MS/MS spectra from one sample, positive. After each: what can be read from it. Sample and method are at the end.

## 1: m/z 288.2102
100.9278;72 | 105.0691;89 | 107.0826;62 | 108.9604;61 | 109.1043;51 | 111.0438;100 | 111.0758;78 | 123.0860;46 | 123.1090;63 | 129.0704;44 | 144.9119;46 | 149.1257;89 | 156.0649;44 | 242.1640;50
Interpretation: No formula scored well. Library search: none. It comes off at 21.3 min.

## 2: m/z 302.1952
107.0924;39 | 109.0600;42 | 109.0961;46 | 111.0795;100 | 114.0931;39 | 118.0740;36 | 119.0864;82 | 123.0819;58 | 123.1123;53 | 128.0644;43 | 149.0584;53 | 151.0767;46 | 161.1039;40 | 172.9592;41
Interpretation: Small ions: 119.0864 C9H11+. No formula scored well. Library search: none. It comes off at 21.4 min.

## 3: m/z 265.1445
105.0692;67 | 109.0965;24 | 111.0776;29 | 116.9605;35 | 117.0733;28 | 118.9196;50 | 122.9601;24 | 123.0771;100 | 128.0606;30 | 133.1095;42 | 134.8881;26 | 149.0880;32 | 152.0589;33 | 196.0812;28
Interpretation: Ion C15H21O4+, likely [M+H]+ of C15H20O4; structure open. Some main peaks are unassigned, so the spectrum may be mixed. It comes off at 21.4 min.

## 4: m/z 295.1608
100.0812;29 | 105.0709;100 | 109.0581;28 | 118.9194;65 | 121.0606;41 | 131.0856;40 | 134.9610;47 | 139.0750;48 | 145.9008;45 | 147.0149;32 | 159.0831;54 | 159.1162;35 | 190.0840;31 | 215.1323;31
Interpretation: No formula scored well. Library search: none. It comes off at 21.5 min.

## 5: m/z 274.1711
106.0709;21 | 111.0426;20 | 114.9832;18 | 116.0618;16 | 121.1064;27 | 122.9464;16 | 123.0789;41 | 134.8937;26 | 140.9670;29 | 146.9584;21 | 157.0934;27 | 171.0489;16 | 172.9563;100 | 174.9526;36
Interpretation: No formula scored well. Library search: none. It comes off at 21.5 min.

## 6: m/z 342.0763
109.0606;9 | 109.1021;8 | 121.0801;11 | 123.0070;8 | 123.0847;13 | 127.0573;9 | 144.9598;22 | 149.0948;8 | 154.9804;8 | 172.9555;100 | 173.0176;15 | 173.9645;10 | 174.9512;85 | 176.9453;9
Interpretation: Ion formula probably C15H18Cl2N3O2+. Some main peaks are unassigned, so the spectrum may be mixed. It comes off at 21.6 min.

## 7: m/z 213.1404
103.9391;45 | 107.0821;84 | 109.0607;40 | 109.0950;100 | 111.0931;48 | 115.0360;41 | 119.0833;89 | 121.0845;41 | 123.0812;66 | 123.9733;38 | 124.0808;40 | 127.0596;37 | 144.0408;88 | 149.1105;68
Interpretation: No formula scored well. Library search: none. It comes off at 22.0 min.

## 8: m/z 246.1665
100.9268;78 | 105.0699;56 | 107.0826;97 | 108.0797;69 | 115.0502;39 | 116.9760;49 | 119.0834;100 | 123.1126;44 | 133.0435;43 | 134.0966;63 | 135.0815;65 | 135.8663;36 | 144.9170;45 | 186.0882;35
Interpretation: No formula scored well. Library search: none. It comes off at 22.0 min.

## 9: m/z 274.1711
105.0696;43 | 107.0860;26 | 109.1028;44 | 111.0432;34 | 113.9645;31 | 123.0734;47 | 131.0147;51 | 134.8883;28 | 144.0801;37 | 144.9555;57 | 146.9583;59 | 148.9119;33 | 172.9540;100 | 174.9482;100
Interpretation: No formula scored well. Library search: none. It comes off at 22.0 min.

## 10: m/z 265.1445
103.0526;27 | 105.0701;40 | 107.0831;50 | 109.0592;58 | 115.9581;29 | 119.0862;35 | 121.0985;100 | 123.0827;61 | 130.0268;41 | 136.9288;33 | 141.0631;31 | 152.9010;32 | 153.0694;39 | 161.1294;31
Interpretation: Ion formula probably C15H21O4+. Some main peaks are unassigned, so the spectrum may be mixed. It comes off at 22.1 min.

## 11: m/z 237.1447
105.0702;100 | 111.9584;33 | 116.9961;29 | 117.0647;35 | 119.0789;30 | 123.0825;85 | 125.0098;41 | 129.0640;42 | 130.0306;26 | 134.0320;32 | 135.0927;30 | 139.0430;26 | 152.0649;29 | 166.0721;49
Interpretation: Small ions: 117.0647 C4H9N2O2+. No formula scored well. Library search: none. It comes off at 22.2 min.

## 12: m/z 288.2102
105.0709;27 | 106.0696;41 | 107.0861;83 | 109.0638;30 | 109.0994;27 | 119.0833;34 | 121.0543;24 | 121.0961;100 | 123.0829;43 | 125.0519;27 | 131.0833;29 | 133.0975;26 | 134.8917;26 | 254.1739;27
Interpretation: Small ions: 105.0709 C8H9+. No formula scored well. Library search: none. It comes off at 22.2 min.

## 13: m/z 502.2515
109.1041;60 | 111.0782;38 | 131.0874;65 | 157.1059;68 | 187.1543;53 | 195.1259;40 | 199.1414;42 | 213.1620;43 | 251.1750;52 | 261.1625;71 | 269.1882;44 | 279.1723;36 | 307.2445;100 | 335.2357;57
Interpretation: No formula scored well. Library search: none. It comes off at 22.5 min.

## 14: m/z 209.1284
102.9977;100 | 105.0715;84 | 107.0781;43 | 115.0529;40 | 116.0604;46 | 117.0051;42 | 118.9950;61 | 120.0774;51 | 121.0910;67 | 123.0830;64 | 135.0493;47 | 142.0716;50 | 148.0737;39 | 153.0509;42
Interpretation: Ion formula probably C11H17N2O2+. Some main peaks are unassigned, so the spectrum may be mixed. It comes off at 22.5 min.

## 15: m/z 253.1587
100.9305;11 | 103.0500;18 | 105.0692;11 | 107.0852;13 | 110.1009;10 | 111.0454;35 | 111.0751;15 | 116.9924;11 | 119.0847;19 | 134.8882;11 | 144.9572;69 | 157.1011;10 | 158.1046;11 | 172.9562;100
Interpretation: Small ions: 157.1011 C12H13+, 107.0852 C8H11+. No formula scored well. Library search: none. It comes off at 22.5 min.

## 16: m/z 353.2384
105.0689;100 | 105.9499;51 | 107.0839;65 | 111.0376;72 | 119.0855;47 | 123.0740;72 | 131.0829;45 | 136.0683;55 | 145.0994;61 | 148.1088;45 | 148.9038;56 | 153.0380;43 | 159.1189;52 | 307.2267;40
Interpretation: Small ions: 119.0855 C9H11+. No formula scored well. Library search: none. It comes off at 22.6 min.

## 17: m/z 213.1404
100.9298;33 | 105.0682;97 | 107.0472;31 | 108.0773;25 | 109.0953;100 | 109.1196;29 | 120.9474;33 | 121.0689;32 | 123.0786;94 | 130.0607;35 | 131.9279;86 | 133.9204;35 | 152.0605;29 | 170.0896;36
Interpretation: No formula scored well. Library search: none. It comes off at 22.6 min.

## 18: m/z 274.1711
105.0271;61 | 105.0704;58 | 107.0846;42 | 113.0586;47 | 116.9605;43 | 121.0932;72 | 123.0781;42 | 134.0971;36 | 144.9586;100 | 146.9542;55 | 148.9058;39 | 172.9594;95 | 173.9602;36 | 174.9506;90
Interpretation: No formula scored well. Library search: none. It comes off at 22.6 min.

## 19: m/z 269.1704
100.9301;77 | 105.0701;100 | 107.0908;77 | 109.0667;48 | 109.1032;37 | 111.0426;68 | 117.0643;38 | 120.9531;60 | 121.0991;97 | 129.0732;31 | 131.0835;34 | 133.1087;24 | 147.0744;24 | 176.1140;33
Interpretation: Small ions: 105.0701 C8H9+. No formula scored well. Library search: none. It comes off at 22.7 min.

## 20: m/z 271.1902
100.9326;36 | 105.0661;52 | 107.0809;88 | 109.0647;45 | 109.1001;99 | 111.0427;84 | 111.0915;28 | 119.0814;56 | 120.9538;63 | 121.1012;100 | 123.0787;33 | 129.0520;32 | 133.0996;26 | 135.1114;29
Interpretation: Ion C15H27O4+, likely [M+H]+ of C15H26O4; structure open. Some main peaks are unassigned, so the spectrum may be mixed. It comes off at 22.8 min.

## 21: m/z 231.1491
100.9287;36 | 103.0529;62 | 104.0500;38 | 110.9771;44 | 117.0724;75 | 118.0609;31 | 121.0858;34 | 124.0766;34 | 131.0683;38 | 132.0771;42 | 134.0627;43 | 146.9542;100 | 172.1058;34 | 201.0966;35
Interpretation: Ion formula probably C14H19N2O+. Some main peaks are unassigned, so the spectrum may be mixed. It comes off at 22.9 min.

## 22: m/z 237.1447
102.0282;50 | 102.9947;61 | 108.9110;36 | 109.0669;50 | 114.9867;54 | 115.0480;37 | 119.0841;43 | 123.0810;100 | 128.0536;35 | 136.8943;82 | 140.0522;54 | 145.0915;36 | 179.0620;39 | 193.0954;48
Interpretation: No formula scored well. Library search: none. It comes off at 23.1 min.

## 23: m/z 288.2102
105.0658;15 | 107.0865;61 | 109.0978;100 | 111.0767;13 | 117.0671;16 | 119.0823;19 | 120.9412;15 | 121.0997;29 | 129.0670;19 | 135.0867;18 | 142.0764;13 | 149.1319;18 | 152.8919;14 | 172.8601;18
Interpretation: Small ions: 107.0865 C8H11+. No formula scored well. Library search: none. It comes off at 23.1 min.

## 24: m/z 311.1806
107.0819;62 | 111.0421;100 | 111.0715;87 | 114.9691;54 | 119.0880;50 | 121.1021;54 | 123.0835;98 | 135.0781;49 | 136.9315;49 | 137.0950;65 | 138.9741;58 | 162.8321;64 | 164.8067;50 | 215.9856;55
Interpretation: Small ions: 121.1021 C9H13+. No formula scored well. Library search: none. It comes off at 23.2 min.

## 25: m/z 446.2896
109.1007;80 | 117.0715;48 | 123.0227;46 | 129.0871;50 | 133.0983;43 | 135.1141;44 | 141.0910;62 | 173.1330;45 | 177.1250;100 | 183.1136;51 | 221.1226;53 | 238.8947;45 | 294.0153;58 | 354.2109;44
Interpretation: Small ions: 173.1330 C13H17+, 109.1007 C8H13+. No formula scored well. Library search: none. It comes off at 23.3 min.

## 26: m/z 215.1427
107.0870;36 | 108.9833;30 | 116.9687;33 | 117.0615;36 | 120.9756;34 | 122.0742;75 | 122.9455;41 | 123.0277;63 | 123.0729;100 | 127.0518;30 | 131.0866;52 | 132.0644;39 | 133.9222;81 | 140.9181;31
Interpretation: Small ions: 131.0866 C10H11+. No formula scored well. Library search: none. It comes off at 23.4 min.

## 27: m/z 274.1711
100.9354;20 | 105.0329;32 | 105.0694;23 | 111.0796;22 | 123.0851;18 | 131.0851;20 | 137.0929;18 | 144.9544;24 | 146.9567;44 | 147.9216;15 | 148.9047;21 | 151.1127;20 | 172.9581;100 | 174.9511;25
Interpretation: Small ions: 151.1127 C10H15O+. No formula scored well. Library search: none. It comes off at 23.4 min.

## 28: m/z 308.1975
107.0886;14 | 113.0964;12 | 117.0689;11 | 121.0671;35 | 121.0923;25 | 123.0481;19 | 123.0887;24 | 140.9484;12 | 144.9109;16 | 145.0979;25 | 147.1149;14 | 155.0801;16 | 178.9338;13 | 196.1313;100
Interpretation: Ion formula probably C16H26N3O3+. Some main peaks are unassigned, so the spectrum may be mixed. It comes off at 23.4 min.

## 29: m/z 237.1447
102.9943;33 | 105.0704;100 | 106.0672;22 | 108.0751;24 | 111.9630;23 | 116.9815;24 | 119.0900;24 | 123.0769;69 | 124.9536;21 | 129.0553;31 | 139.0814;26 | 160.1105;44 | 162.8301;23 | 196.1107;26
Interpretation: No formula scored well. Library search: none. It comes off at 23.5 min.

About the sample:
Listed for the study as a whole: rat, mouse
Acquired on: 6530 QTOF/MS
Preparation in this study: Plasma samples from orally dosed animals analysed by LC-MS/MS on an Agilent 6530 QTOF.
Time: 4 h
Material: plasma
Study: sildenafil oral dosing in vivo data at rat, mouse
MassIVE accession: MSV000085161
